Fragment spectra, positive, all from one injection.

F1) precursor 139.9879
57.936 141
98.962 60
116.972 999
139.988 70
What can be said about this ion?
Likely inorganic or metal-containing ion. RT = 9.4 min

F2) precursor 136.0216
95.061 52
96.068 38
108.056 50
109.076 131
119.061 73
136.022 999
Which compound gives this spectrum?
Ion formula probably C7H6NS+. This scan alone may not settle the call. RT = 9.5 min

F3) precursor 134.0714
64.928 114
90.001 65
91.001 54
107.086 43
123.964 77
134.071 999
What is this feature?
Composition C7H8N3+; not identified further. This scan alone may not settle the call. RT = 9.5 min

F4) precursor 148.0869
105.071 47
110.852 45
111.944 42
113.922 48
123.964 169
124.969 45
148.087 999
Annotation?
Ion formula probably C8H10N3+. This scan alone may not settle the call. RT = 9.5 min

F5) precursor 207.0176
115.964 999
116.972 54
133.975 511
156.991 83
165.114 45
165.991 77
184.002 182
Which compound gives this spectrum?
Likely inorganic or metal-containing ion. This scan alone may not settle the call. RT = 9.6 min

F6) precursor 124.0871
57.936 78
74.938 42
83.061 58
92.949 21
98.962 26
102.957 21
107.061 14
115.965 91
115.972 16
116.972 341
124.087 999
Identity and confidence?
Likely inorganic or metal-containing ion. RT = 9.7 min

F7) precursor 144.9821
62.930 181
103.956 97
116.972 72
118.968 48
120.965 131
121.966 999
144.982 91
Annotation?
Likely inorganic or metal-containing ion. RT = 9.8 min

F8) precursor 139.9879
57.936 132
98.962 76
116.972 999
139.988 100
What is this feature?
Likely inorganic or metal-containing ion. RT = 10.9 min

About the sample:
Sample origin: Rattus norvegicus
MS platform: Q Exactive
Preparation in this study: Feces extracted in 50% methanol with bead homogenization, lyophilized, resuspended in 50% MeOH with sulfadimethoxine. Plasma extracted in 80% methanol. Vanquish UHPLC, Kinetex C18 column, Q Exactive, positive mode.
This injection: treatment: control diet; strain: Sprague Dawley; time: time point 2; material: feces; extract: methanol-water methanol-water (1:1); latitude and longitude as deposited: 42.06 N, 87.67 W; method: C18 reverse phase, positive mode, Q Exactive
Project: ONR Primary - Stool and Plasma
MassIVE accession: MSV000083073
